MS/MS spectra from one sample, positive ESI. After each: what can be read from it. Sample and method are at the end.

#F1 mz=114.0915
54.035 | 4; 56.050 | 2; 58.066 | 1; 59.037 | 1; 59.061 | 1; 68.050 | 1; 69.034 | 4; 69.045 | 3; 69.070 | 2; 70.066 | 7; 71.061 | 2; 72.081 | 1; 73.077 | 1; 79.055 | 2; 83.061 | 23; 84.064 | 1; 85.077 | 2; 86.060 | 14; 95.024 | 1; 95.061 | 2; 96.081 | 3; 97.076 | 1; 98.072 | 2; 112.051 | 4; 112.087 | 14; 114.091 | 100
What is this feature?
Likely formula C6H11NO ([M+H]+, ion C6H12NO+). It comes off at 302 s.

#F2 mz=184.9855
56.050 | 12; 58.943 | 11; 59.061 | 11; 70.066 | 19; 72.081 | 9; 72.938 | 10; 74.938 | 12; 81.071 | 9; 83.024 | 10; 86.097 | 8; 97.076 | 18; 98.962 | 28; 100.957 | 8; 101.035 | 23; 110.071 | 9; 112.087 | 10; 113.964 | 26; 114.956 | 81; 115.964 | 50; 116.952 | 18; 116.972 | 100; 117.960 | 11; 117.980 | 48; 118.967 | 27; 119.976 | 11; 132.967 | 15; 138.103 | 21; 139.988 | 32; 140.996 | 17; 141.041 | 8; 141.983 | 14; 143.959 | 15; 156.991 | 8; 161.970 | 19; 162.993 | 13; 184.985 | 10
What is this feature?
Reads as inorganic or metal-containing ion. It comes off at 302 s.

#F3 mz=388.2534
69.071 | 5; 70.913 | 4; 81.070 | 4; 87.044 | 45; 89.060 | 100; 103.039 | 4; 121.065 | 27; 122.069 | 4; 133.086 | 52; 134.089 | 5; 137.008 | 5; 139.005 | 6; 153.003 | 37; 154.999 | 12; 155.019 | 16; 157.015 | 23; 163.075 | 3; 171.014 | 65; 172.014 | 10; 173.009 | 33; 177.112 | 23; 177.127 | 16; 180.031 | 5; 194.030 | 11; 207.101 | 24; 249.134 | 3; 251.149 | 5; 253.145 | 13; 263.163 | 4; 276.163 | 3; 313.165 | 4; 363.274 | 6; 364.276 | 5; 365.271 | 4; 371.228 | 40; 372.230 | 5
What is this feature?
[M+NH4]+ of C16H34O9, probably Octaethylene glycol, OCCOCCOCCOCCOCCOCCOCCOCCO. It comes off at 303 s.
Peaks:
  69.071: C5H9+
  87.044: C4H7O2+
  89.060: C4H9O2+ from *CCOCCO
  121.065: C8H9O+
  133.086: C6H13O3+ from *CCOCCOCCO
  137.008: C3H5O6+
  153.003: C3H5O7+
  155.019: C3H7O7+
  171.014: C3H7O8+
  177.112: C8H17O4+ from *CCOCCOCCOCCO
  177.127: C12H17O+
  207.101: C12H15O3+ (C4H23NO6 lost)
  371.228: C16H35O9+ (NH3 lost)
Chance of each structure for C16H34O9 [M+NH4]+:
  Octaethylene glycol, OCCOCCOCCOCCOCCOCCOCCOCCO, p=0.83
  none of these, p=0.17

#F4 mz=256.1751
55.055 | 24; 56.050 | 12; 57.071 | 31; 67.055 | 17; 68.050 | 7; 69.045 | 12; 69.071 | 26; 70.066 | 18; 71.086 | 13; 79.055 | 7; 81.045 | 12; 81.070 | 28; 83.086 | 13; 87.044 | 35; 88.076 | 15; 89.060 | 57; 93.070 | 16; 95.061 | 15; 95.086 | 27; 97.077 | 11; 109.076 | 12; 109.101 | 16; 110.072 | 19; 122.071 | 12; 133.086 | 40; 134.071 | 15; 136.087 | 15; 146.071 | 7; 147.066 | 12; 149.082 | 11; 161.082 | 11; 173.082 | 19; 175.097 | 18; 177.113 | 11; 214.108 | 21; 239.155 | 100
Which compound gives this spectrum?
Ion formula probably C10H26NO6+. Another ion of the same compound would help confirm this. It comes off at 303 s.
Peaks:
  55.055: C4H7+
  57.071: C4H9+ (C6H17NO6 lost)
  67.055: C5H7+ (C5H19NO6 lost)
  69.071: C5H9+ (C5H17NO6 lost)
  71.086: C5H11+ (C5H15NO6 lost)
  79.055: C6H7+ (C4H19NO6 lost)
  81.070: C6H9+ (C4H17NO6 lost)
  83.086: C6H11+ (C4H15NO6 lost)
  87.044: C4H7O2+ (C6H19NO4 lost)
  89.060: C4H9O2+ (C6H17NO4 lost)
  93.070: C7H9+ (C3H17NO6 lost)
  95.086: C7H11+ (C3H15NO6 lost)
  109.101: C8H13+ (C2H13NO6 lost)
  133.086: C6H13O3+ (C4H13NO3 lost)
  175.097: C8H15O4+ (C2H11NO2 lost)
  177.113: C8H17O4+ (C2H9NO2 lost)

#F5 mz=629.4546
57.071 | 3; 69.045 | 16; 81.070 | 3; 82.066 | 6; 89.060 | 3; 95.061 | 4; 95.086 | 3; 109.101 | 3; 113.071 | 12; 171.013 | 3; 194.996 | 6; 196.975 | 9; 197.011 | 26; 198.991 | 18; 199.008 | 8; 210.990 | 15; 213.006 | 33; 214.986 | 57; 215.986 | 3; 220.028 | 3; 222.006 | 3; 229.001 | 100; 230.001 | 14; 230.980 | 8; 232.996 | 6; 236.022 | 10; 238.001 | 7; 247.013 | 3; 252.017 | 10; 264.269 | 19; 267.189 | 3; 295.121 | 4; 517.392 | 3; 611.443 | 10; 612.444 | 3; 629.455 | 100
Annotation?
Low-mass fragments fit 113.071 C5H9N2O+, 82.066 C5H8N+, 69.045 C3H5N2+. It comes off at 303 s.

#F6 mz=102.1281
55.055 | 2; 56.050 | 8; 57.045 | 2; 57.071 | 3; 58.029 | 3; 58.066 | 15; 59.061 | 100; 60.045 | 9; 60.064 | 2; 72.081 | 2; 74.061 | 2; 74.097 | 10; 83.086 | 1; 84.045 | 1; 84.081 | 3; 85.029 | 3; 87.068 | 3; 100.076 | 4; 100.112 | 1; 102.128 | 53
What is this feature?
The ion is C6H16N+. Much of the strong signal is not assigned to this ion. It comes off at 304 s.

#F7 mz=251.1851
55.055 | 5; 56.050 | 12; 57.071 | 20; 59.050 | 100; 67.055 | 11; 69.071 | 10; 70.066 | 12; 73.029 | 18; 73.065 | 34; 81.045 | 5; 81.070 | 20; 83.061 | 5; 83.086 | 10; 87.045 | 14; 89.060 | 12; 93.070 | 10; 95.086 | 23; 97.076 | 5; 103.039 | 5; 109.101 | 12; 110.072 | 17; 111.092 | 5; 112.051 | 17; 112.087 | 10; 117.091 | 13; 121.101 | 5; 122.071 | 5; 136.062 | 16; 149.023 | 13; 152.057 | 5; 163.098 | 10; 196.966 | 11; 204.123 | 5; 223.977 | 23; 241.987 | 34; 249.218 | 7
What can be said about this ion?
Low-mass fragments fit 163.098 C8H11N4+, 122.071 C6H8N3+, 117.091 C6H13O2+, 112.087 C5H10N3+, 112.051 C4H6N3O+, 111.092 C6H11N2+, 110.072 C5H8N3+, 109.101 C8H13+, 97.076 C5H9N2+, 95.086 C7H11+, 89.060 C4H9O2+, 83.086 C6H11+, 83.061 C4H7N2+, 81.070 C6H9+, 81.045 C4H5N2+, 73.065 C4H9O+, 70.066 C4H8N+, 69.071 C5H9+, 59.050 C3H7O+. It comes off at 304 s.

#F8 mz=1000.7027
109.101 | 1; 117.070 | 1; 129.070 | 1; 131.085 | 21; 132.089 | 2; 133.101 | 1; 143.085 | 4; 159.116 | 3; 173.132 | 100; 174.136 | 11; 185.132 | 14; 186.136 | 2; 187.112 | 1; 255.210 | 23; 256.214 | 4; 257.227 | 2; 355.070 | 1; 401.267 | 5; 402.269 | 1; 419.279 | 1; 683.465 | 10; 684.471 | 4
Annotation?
Ion formula probably C65H94NO7+. It comes off at 304 s.
Peaks:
  131.085: C10H11+
  143.085: C11H11+
  173.132: C13H17+
  185.132: C14H17+
  255.210: C19H27+
Chance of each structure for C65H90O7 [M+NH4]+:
  CC(C)c1ccc2c(c1)CCC1C(C)(C(=O)OCC(CO)(COC(=O)C3(C)CCCC4(C)c5ccc(C(C)C)cc5CCC34)COC(=O)C3(C)CCCC4(C)c5ccc(C(C)C)cc5CCC34)CCCC21C, p=0.45
  CC(C)c1ccc2c(c1)CCC1CC(C)(C(=O)OCC(CO)(COC(=O)C3(C)CCCC4(C)c5ccc(C(C)C)cc5CCC34)COC(=O)C3(C)CCCC4(C)c5ccc(C(C)C)cc5CCC34)CCC21C, p=0.04
  none of these, p=0.51

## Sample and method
Mass spectrometer: Q Exactive
Sample: run type: blank; method: C8 column, positive mode, Q Exactive
Data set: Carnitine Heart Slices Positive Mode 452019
